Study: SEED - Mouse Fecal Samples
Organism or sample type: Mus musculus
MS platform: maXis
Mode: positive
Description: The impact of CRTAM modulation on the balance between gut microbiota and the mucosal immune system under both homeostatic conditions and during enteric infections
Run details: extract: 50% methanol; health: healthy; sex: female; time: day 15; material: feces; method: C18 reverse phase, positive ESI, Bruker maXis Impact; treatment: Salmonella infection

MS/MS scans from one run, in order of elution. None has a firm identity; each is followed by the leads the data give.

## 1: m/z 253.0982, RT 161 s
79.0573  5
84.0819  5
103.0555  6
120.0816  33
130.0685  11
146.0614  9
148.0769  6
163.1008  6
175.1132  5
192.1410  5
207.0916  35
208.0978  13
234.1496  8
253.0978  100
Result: Fragments with one fitting formula: 120.0816 C8H10N+, 103.0555 C8H7+, 84.0819 C5H10N+. Possible markers: 120.0816 (phenylalanine immonium). Formula: undetermined. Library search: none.

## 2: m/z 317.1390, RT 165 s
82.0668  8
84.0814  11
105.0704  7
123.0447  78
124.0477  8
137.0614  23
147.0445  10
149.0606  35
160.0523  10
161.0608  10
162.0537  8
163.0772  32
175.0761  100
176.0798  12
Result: Fragments with one fitting formula: 105.0704 C8H9+, 84.0814 C5H10N+, 82.0668 C5H8N+. Formula: undetermined. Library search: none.

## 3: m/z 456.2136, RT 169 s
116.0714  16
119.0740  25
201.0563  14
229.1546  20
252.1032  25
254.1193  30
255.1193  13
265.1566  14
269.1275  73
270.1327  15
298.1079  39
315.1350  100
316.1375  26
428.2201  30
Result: Mass differences fit CO to 428.2201. [M+H]+ of C24H29N3O6; a weak lead is Renieramide, CC(C)CC1NC(=O)C(N)Cc2ccc(O)c(c2)Oc2ccc(cc2)CC(C(=O)O)NC1=O or something close to it. Confidence 0.51.
Candidates for C24H29N3O6 [M+H]+, with the chance of each: Renieramide, CC(C)CC1NC(=O)C(N)Cc2ccc(O)c(c2)Oc2ccc(cc2)CC(C(=O)O)NC1=O 0.35 | CCC(C)C1NC(=O)C(N)Cc2ccc(O)c(c2)Oc2ccc(cc2)CC(C(=O)O)NC1=O (in silico) 0.07 | other 0.58

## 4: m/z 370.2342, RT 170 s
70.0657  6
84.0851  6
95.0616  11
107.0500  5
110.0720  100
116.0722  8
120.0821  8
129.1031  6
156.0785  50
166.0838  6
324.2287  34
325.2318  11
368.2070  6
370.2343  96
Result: Mass differences fit CH2O2 to 324.2287. Tentative composition C18H32N3O5+. Confidence 0.84.

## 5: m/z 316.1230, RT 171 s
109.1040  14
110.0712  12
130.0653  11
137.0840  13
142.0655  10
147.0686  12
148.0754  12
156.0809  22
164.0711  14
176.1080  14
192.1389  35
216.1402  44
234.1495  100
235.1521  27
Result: Formula: undetermined. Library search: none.

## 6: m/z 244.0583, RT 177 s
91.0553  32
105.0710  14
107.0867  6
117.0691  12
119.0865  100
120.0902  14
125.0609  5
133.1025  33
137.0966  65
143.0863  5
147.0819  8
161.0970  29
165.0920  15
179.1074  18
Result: Ion formula C11H11NNaO4+; adduct and structure open. Another ion of the same compound would help confirm this. Some main peaks are unassigned, so the spectrum may be mixed.

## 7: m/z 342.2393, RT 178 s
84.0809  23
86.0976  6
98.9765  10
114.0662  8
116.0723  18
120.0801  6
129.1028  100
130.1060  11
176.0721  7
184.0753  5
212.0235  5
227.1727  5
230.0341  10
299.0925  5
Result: Tentative composition C17H32N3O4+. Confidence 0.54.

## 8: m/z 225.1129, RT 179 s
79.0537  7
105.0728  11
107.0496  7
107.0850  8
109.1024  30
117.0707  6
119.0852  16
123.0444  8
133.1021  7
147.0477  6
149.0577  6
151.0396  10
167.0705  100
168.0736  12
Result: Likely formula C12H16O4 ([M+H]+, ion C12H17O4+). Confidence 0.77.
Candidates for C12H16O4 [M+H]+, with the chance of each: syringylacetone, COc1cc(CCC(C)=O)cc(OC)c1O 0.12 | other 0.88

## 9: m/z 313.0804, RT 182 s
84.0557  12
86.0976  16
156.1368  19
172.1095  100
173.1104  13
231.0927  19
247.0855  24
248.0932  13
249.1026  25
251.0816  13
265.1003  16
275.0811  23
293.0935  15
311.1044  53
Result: Ion formula C14H14N2NaO5+; adduct and structure open. Another ion of the same compound would help confirm this. Some main peaks are unassigned, so the spectrum may be mixed.

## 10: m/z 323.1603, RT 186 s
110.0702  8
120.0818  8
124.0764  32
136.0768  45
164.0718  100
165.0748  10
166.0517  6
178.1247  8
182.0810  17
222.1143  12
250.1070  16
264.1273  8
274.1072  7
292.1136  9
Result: Tentative composition C16H23N2O5+. Confidence 0.79.

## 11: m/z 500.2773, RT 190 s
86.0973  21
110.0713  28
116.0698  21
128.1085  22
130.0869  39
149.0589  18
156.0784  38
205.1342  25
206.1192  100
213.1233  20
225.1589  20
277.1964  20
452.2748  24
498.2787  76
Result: Mass differences fit CH4S to 452.2748. Fragments with one fitting formula: 86.0973 C5H12N+. Possible markers: 86.0973 (leucine or isoleucine immonium). Formula: undetermined. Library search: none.

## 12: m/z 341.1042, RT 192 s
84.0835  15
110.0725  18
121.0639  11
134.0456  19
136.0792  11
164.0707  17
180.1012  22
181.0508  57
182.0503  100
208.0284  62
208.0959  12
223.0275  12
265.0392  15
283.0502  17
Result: Formula: undetermined. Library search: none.

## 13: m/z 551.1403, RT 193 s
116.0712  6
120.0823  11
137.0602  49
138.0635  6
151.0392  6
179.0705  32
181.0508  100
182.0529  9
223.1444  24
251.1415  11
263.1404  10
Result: Fragments with one fitting formula: 120.0823 C8H10N+, 116.0712 C5H10NO2+. Formula: undetermined. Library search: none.

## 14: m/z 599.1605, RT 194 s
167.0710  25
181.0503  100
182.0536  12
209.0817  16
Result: Tentative composition C26H31O16+. Confidence 0.53.

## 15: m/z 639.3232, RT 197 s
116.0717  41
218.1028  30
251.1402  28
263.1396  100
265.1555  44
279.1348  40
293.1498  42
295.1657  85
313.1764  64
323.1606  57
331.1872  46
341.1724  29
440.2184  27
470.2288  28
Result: Tentative composition C30H47N4O11+. Confidence 0.64.
Candidates for C30H46N4O11 [M+H]+, with the chance of each: CC(C)CC(NC(=O)C(NCC(=O)C(O)C(O)C(O)CO)C(C)O)C(=O)NC(Cc1ccccc1)C(=O)N1CCCC1C(=O)O (in silico) 0.14 | other 0.86
